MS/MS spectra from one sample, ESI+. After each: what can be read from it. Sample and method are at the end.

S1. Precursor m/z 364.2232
86.0969, 6 <C5H12N+> / 120.0809, 12 / 166.0862, 11 <C9H12NO2+> / 171.1490, 100 <C9H19N2O+>
199.1440, 36 <C10H19N2O2+> / 265.1544, 6 <C14H21N2O3+ loss of C5H9NO>
ID: [M+H]+ of C19H29N3O4; probably Val-Val-Phe, CC(C)C(N)C(=O)NC(C(=O)NC(Cc1ccccc1)C(=O)O)C(C)C or a near isomer. Class: Polypeptides. Confidence 0.75. Eluted at 4.2 min.
Chance of each structure for C19H29N3O4 [M+H]+: Val-Val-Phe, CC(C)C(N)C(=O)NC(C(=O)NC(Cc1ccccc1)C(=O)O)C(C)C, p=75%; not listed, p=25%

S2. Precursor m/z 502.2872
84.0450, 11 <C4H6NO+> / 84.0814, 13 <C5H10N+> / 86.0970, 100 <C5H12N+> / 101.0714, 6 <C4H9N2O+>
102.0554, 9 <C4H8NO2+> / 110.0716, 6 <C5H8N3+> / 120.0810, 7 / 129.0660, 6 <C5H9N2O2+>
129.1024, 19 / 132.1020, 11 <C6H14NO2+> / 143.1179, 18 <C7H15N2O+> / 157.0973, 7 <C7H13N2O2+>
157.1335, 19 <C8H17N2O+> / 159.0766, 9 <C6H11N2O3+> / 171.1127, 11 <C8H15N2O2+> / 173.1285, 13 <C8H17N2O2+>
185.1286, 12 <C9H17N2O2+> / 185.1647, 6 <C10H21N2O+> / 187.0714, 12 <C7H11N2O4+> / 197.1285, 7 <C10H17N2O2+>
201.1233, 31 <C9H17N2O3+> / 215.1389, 10 <C10H19N2O3+> / 229.1183, 17 <C10H17N2O4+> / 243.1336, 6 <C11H19N2O4+>
258.1083, 11 <C10H16N3O5+> / 270.1810, 7 <C13H24N3O3+> / 300.1559, 10 <C13H22N3O5+> / 371.1911, 6
ID: Tentative composition C22H40N5O8+. Confidence 0.62. Eluted at 4.2 min.

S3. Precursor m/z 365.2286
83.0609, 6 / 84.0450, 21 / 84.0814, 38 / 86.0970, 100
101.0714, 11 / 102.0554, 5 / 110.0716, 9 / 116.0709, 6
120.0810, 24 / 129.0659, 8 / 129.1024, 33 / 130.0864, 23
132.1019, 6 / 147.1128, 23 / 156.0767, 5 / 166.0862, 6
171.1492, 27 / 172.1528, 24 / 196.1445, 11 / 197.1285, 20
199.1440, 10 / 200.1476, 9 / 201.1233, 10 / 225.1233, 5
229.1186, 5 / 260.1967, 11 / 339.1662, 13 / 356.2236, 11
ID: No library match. No confident formula. Fragments with one fitting formula: 171.1492 C9H19N2O+, 156.0767 C6H10N3O2+, 147.1128 C6H15N2O2+, 132.1019 C6H14NO2+, 130.0864 C6H12NO2+, 129.0659 C5H9N2O2+, 116.0709 C5H10NO2+, 110.0716 C5H8N3+, 102.0554 C4H8NO2+, 101.0714 C4H9N2O+, 86.0970 C5H12N+, 84.0814 C5H10N+, 84.0450 C4H6NO+, 83.0609 C4H7N2+. Eluted at 4.2 min.

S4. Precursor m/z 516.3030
84.0450, 4 / 84.0814, 4 <C5H10N+> / 86.0969, 100 <C5H12N+> / 110.0716, 5 <C5H8N3+>
129.1023, 8 / 132.1019, 14 <C6H14NO2+> / 143.1179, 12 <C7H15N2O+> / 145.0606, 4
157.0972, 7 <C7H13N2O2+> / 171.1127, 6 <C8H15N2O2+> / 173.0557, 6 <C6H9N2O4+> / 173.1284, 7 <C8H17N2O2+>
185.0921, 4 <C8H13N2O3+> / 185.1648, 51 <C10H21N2O+> / 187.1076, 6 <C8H15N2O3+> / 189.1232, 7 <C8H17N2O3+>
201.1232, 7 <C9H17N2O3+> / 213.1596, 17 <C11H21N2O2+> / 215.1387, 6 <C10H19N2O3+> / 229.1183, 4 <C10H17N2O4+>
240.1341, 9 <C11H18N3O3+> / 254.1131, 5 <C11H16N3O4+> / 272.1236, 4 / 286.1395, 18 <C12H20N3O5+>
304.1500, 10 <C12H22N3O6+> / 328.1864, 8 <C15H26N3O5+> / 385.2075, 5 <C17H29N4O6+> / 516.3033, 5 <C23H42N5O8+ precursor>
ID: Likely formula C23H41N5O8 ([M+H]+, ion C23H42N5O8+). Confidence 0.73. Eluted at 4.2 min.

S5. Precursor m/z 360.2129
86.0969, 37 <C5H12N+> / 88.0398, 3 / 132.1019, 6 <C6H14NO2+> / 138.0913, 3
141.1022, 7 <C7H13N2O+> / 156.1019, 6 <C8H14NO2+> / 183.1128, 9 <C9H15N2O2+> / 184.0968, 3
201.1233, 100 <C9H17N2O3+> / 229.1182, 16 <C10H17N2O4+>
ID: [M+H]+ of C16H29N3O6; a weak lead is Asp-Leu-Ile, CCC(C)C(NC(=O)C(CC(C)C)NC(=O)C(N)CC(=O)O)C(=O)O or something close to it. Class: Polypeptides. Confidence 0.52. Eluted at 4.2 min.
Chance of each structure for C16H29N3O6 [M+H]+: Asp-Ile-Ile, CCC(C)C(NC(=O)C(NC(=O)C(N)CC(=O)O)C(C)CC)C(=O)O, p=11%; Asp-Leu-Ile, CCC(C)C(NC(=O)C(CC(C)C)NC(=O)C(N)CC(=O)O)C(=O)O, p=8%; Asp-Leu-Leu, CC(C)CC(NC(=O)C(CC(C)C)NC(=O)C(N)CC(=O)O)C(=O)O, p=7%; Asp-Ile-Leu, CCC(C)C(NC(=O)C(N)CC(=O)O)C(=O)NC(CC(C)C)C(=O)O, p=7%; not listed, p=67%

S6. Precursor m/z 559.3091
84.0449, 20 <C4H6NO+> / 84.0813, 10 <C5H10N+> / 86.0969, 81 <C5H12N+> / 89.0714, 12 <C3H9N2O+>
101.0713, 19 <C4H9N2O+> / 110.0716, 11 <C5H8N3+> / 120.0809, 9 / 129.1023, 38
132.1019, 10 <C6H14NO2+> / 136.0757, 9 <C8H10NO+> / 157.0972, 15 <C7H13N2O2+> / 157.1334, 16 <C8H17N2O+>
171.1127, 7 <C8H15N2O2+> / 173.1284, 8 <C8H17N2O2+> / 183.0765, 13 <C8H11N2O3+> / 183.1127, 9 <C9H15N2O2+>
183.1490, 7 <C10H19N2O+> / 185.1285, 11 <C9H17N2O2+> / 197.1284, 15 <C10H17N2O2+> / 200.1028, 30 <C8H14N3O3+>
201.1233, 100 <C9H17N2O3+> / 229.1182, 56 <C10H17N2O4+> / 242.1497, 41 <C11H20N3O3+> / 243.1337, 27 <C11H19N2O4+>
260.1603, 15 <C11H22N3O4+> / 300.1551, 18 <C13H22N3O5+> / 329.1449, 9 <C13H21N4O6+> / 428.2127, 15
ID: Tentative composition C24H43N6O9+. This spectrum alone may not be enough to confirm it. Confidence 0.56. Eluted at 4.3 min.

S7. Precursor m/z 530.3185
84.0449, 17 <C4H6NO+> / 84.0813, 13 <C5H10N+> / 86.0969, 100 <C5H12N+> / 102.0553, 21 <C4H8NO2+>
118.0864, 12 <C5H12NO2+> / 120.0809, 14 / 129.1023, 17 / 132.1020, 10 <C6H14NO2+>
143.1179, 91 <C7H15N2O+> / 171.1127, 61 <C8H15N2O2+> / 183.1128, 26 <C9H15N2O2+> / 185.1648, 17 <C10H21N2O+>
197.1287, 14 <C10H17N2O2+> / 201.1233, 58 <C9H17N2O3+> / 211.1077, 15 <C10H15N2O3+> / 212.1423, 14
215.1389, 20 <C10H19N2O3+> / 229.1182, 38 <C10H17N2O4+> / 231.1702, 18 <C11H23N2O3+> / 243.1337, 14 <C11H19N2O4+>
245.1128, 25 <C10H17N2O5+> / 246.1163, 13 <C17H14N2+•> / 254.1499, 12 <C12H20N3O3+> / 282.1447, 24 <C13H20N3O4+>
300.1551, 63 <C13H22N3O5+> / 353.2182, 12 / 371.2291, 11 <C17H31N4O5+> / 399.2233, 15 <C18H31N4O6+>
ID: Likely formula C24H43N5O8 ([M+H]+, ion C24H44N5O8+). Confidence 0.79. Eluted at 4.3 min.

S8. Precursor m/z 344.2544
86.0969, 100 <C5H12N+> / 132.1019, 4 <C6H14NO2+> / 185.1647, 86 <C10H21N2O+> / 199.1804, 6 <C11H23N2O+>
213.1596, 35 <C11H21N2O2+> / 231.1702, 5 <C11H23N2O3+> / 245.1858, 10 <C12H25N2O3+ loss of C5H9NO>
ID: [M+H]+ of C17H33N3O4; a weak lead is Val-Leu-Ile, CCC(C)C(NC(=O)C(CC(C)C)NC(=O)C(N)C(C)C)C(=O)O or something close to it. Class: Polypeptides. Confidence 0.51. Eluted at 4.3 min.

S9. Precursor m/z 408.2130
84.0450, 18 <C4H6NO+> / 84.0814, 10 <C5H10N+> / 86.0970, 100 <C5H12N+> / 87.1002, 3
102.0554, 11 <C4H8NO2+> / 110.0716, 5 <C5H8N3+> / 116.0709, 4 <C5H10NO2+> / 120.0810, 82
121.0844, 4 / 129.0659, 18 <C5H9N2O2+> / 129.1024, 11 / 130.0500, 3
132.1020, 11 <C6H14NO2+> / 136.0757, 3 / 143.1178, 7 <C7H15N2O+> / 157.1336, 3
166.0863, 66 <C9H12NO2+> / 169.1334, 4 / 170.1175, 8 <C9H16NO2+> / 183.1129, 2
186.0913, 3 / 197.1285, 45 <C10H17N2O2+> / 215.1390, 79 <C10H19N2O3+> / 225.1233, 10 <C11H17N2O3+>
231.1125, 9 <C13H15N2O2+> / 243.1336, 16 <C11H19N2O4+> / 249.1232, 5 <C13H17N2O3+> / 277.1171, 3
ID: [M+H]+ of C20H29N3O6; a weak lead is Glu-Ile-Phe, CCC(C)C(NC(=O)C(N)CCC(=O)O)C(=O)NC(Cc1ccccc1)C(=O)O or something close to it. Class: Polypeptides. Confidence 0.53. Eluted at 4.3 min.
Chance of each structure for C20H29N3O6 [M+H]+: Glu-Leu-Phe, CC(C)CC(NC(=O)C(N)CCC(=O)O)C(=O)NC(Cc1ccccc1)C(=O)O, p=30%; Glu-Ile-Phe, CCC(C)C(NC(=O)C(N)CCC(=O)O)C(=O)NC(Cc1ccccc1)C(=O)O, p=28%; not listed, p=42%

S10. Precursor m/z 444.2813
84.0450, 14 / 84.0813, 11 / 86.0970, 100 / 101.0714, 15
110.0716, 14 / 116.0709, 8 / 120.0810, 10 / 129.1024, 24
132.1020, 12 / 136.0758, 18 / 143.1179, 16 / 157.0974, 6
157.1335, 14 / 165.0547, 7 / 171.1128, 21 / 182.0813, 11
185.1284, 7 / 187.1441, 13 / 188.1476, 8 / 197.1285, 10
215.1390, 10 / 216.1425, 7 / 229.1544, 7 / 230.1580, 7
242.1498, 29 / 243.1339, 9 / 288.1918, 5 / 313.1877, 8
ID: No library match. Ranked ion formulas (unconfirmed): C20H38N5O6+ 0.23. Fragments with one fitting formula: 171.1128 C8H15N2O2+, 157.1335 C8H17N2O+, 157.0974 C7H13N2O2+, 143.1179 C7H15N2O+, 136.0758 C8H10NO+, 132.1020 C6H14NO2+, 116.0709 C5H10NO2+, 110.0716 C5H8N3+, 101.0714 C4H9N2O+, 86.0970 C5H12N+, 84.0813 C5H10N+, 84.0450 C4H6NO+. Eluted at 4.3 min.

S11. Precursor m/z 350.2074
84.0449, 3 / 84.0813, 6 <C5H10N+> / 86.0970, 100 <C5H12N+> / 120.0810, 48
129.1024, 10 / 132.1020, 4 / 143.1177, 2 / 157.1335, 55 <C8H17N2O+>
166.0862, 25 <C9H12NO2+> / 185.1285, 24 <C9H17N2O2+> / 187.1441, 3 / 191.1178, 16 <C11H15N2O+>
219.1127, 3 / 233.1647, 2 / 237.1231, 12 <C12H17N2O3+>
ID: [M+H]+ of C18H27N3O4; a weak lead is Ala-Phe-Ile, CCC(C)C(NC(=O)C(Cc1ccccc1)NC(=O)C(C)N)C(=O)O or something close to it. Confidence 0.51. Eluted at 4.3 min.
Chance of each structure for C18H27N3O4 [M+H]+: Ala-Phe-Leu, CC(C)CC(NC(=O)C(Cc1ccccc1)NC(=O)C(C)N)C(=O)O, p=16%; Ala-Phe-Ile, CCC(C)C(NC(=O)C(Cc1ccccc1)NC(=O)C(C)N)C(=O)O, p=12%; not listed, p=72%

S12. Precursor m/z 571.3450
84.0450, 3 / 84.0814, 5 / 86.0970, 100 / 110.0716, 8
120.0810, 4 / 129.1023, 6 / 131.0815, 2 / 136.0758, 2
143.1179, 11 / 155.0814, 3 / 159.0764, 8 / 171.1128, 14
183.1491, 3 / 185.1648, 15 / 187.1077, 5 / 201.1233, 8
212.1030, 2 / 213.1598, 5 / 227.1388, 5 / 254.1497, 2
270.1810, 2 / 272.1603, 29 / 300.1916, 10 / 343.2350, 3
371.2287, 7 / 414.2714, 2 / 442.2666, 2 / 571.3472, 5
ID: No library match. Ranked ion formulas (unconfirmed): C26H47N6O8+ 0.38. Fragments with one fitting formula: 171.1128 C8H15N2O2+, 159.0764 C6H11N2O3+, 143.1179 C7H15N2O+, 110.0716 C5H8N3+, 86.0970 C5H12N+. Eluted at 4.3 min.

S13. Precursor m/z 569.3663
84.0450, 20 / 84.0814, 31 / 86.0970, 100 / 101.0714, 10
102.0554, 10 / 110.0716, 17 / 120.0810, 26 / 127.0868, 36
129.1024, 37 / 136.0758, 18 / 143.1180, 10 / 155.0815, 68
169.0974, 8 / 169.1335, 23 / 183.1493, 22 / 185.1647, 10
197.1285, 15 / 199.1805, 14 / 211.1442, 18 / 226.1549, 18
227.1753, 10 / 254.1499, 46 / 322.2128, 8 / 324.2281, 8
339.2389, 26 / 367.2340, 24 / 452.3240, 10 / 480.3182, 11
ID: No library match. Ranked ion formulas (unconfirmed): C27H49N6O7+ 0.15. Fragments with one fitting formula: 169.1335 C9H17N2O+, 169.0974 C8H13N2O2+, 155.0815 C7H11N2O2+, 143.1180 C7H15N2O+, 136.0758 C8H10NO+, 127.0868 C6H11N2O+, 110.0716 C5H8N3+, 102.0554 C4H8NO2+, 101.0714 C4H9N2O+, 86.0970 C5H12N+, 84.0814 C5H10N+, 84.0450 C4H6NO+. Eluted at 4.3 min.

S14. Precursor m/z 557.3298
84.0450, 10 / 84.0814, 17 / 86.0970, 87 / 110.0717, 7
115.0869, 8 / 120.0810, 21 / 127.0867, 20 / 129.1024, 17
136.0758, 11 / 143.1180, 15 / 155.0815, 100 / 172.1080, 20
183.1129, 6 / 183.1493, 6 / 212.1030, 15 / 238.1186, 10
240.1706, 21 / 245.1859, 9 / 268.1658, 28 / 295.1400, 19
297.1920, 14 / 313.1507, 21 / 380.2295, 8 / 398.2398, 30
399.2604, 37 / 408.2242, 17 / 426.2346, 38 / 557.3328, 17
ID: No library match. Ranked ion formulas (unconfirmed): C25H45N6O8+ 0.17. Fragments with one fitting formula: 172.1080 C7H14N3O2+, 155.0815 C7H11N2O2+, 143.1180 C7H15N2O+, 136.0758 C8H10NO+, 127.0867 C6H11N2O+, 115.0869 C5H11N2O+, 110.0717 C5H8N3+, 86.0970 C5H12N+, 84.0814 C5H10N+, 84.0450 C4H6NO+. Eluted at 4.3 min.

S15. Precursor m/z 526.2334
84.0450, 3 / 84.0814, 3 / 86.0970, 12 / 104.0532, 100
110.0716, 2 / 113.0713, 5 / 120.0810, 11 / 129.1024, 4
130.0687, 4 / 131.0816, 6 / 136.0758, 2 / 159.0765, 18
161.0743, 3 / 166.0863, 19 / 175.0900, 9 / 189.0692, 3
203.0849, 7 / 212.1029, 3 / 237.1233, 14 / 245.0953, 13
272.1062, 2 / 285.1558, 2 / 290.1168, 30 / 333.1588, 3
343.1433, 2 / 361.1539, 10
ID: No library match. Ranked ion formulas (unconfirmed): C23H36N5O7S+ 0.16. Fragments with one fitting formula: 159.0765 C6H11N2O3+, 131.0816 C5H11N2O2+, 86.0970 C5H12N+. Eluted at 4.4 min.

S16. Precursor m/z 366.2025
86.0969, 27 <C5H12N+> / 87.0558, 7 <C3H7N2O+> / 105.0661, 3 / 120.0809, 12
128.1071, 8 <C7H14NO+> / 166.0862, 9 <C9H12NO2+> / 173.1284, 100 <C8H17N2O2+> / 201.1233, 14 <C9H17N2O3+>
207.1127, 3
ID: [M+H]+ of C18H27N3O5; a weak lead is Ser-Leu-Phe, CC(C)CC(NC(=O)C(N)CO)C(=O)NC(Cc1ccccc1)C(=O)O or something close to it. Class: Polypeptides. Confidence 0.53. Eluted at 4.4 min.
Chance of each structure for C18H27N3O5 [M+H]+: Ser-Leu-Phe, CC(C)CC(NC(=O)C(N)CO)C(=O)NC(Cc1ccccc1)C(=O)O, p=26%; Ser-Ile-Phe, CCC(C)C(NC(=O)C(N)CO)C(=O)NC(Cc1ccccc1)C(=O)O, p=7%; not listed, p=67%

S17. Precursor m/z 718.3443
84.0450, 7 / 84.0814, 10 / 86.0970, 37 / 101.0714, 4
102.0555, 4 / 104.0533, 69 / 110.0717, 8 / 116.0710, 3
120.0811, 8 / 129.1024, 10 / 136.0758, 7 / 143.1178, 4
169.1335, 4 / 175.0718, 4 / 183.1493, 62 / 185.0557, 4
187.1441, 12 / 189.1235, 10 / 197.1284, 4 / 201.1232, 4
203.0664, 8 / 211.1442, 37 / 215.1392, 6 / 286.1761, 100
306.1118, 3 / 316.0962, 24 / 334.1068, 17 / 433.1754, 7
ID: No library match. No confident formula. Fragments with one fitting formula: 136.0758 C8H10NO+, 110.0717 C5H8N3+, 86.0970 C5H12N+, 84.0814 C5H10N+, 84.0450 C4H6NO+. Eluted at 4.4 min.

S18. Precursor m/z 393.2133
84.0450, 3 / 84.0814, 6 <C5H10N+> / 86.0970, 100 <C5H12N+> / 87.0558, 5 <C3H7N2O+>
88.0398, 3 / 98.0242, 3 / 120.0810, 56 / 129.1024, 6
130.0653, 9 <C9H8N+> / 132.1020, 4 <C6H14NO2+> / 141.1023, 14 <C7H13N2O+> / 143.1179, 10 <C7H15N2O+>
155.1179, 21 <C8H15N2O+> / 166.0863, 13 <C9H12NO2+> / 172.0757, 4 / 175.0866, 8 <C10H11N2O+>
183.1129, 16 <C9H15N2O2+> / 200.0707, 3 / 200.1394, 95 <C9H18N3O2+> / 217.0973, 9 <C12H13N2O2+>
223.1078, 7 <C11H15N2O3+> / 228.1343, 17 <C10H18N3O3+> / 234.1237, 29 <C12H16N3O2+> / 262.1187, 5 <C13H16N3O3+>
271.1444, 2 / 279.1702, 5 <C15H23N2O3+> / 317.1492, 2 / 359.1600, 5
ID: [M+H]+ of C19H28N4O5; a weak lead is Asn-Ile-Phe, CCC(C)C(NC(=O)C(N)CC(N)=O)C(=O)NC(Cc1ccccc1)C(=O)O or something close to it. Class: Polypeptides. Confidence 0.52. Eluted at 4.4 min.
Chance of each structure for C19H28N4O5 [M+H]+: Asn-Ile-Phe, CCC(C)C(NC(=O)C(N)CC(N)=O)C(=O)NC(Cc1ccccc1)C(=O)O, p=9%; Asn-Leu-Phe, CC(C)CC(NC(=O)C(N)CC(N)=O)C(=O)NC(Cc1ccccc1)C(=O)O, p=8%; not listed, p=83%

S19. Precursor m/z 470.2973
84.0450, 14 <C4H6NO+> / 84.0814, 14 <C5H10N+> / 86.0970, 67 <C5H12N+> / 101.0714, 9 <C4H9N2O+>
110.0716, 12 <C5H8N3+> / 116.0709, 5 <C5H10NO2+> / 120.0810, 11 / 127.0867, 9 <C6H11N2O+>
129.1023, 14 / 141.1022, 9 <C7H13N2O+> / 143.1179, 18 <C7H15N2O+> / 155.0815, 16 <C7H11N2O2+>
169.0972, 7 <C8H13N2O2+> / 171.1128, 11 <C8H15N2O2+> / 183.1492, 21 <C10H19N2O+> / 187.1077, 27 <C8H15N2O3+>
196.1445, 11 <C10H18N3O+> / 197.1286, 15 <C10H17N2O2+> / 211.1440, 11 <C11H19N2O2+> / 214.1549, 12 <C10H20N3O2+>
224.1392, 7 <C11H18N3O2+> / 226.1186, 19 <C10H16N3O3+> / 229.1546, 100 <C11H21N2O3+> / 242.1498, 25 <C11H20N3O3+>
243.1337, 8 <C11H19N2O4+> / 311.2073, 10 <C15H27N4O3+> / 339.2028, 11 <C16H27N4O4+> / 470.2984, 11 <C22H40N5O6+ precursor>
ID: [M+H]+ of C22H39N5O6; a weak lead is CCC(C)C(NC(=O)C1CCCN1C(=O)C(CCC(N)=O)NC(=O)C(N)CC(C)C)C(=O)O or something close to it. Confidence 0.51. Eluted at 4.4 min.

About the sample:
Species named by the depositors: Lingulodinium
Acquired on: Q Exactive
Method: positive mode
Setting: coastal pier, red tide bloom
Material: seawater dissolved organic matter (PPL extracted)
Project: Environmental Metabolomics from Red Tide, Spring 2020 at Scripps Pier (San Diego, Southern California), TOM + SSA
Tags: DOM, TOM, Environmental Metabolomics, Sea Spray Aerosols, Red Tide, Dinoflagelate
MassIVE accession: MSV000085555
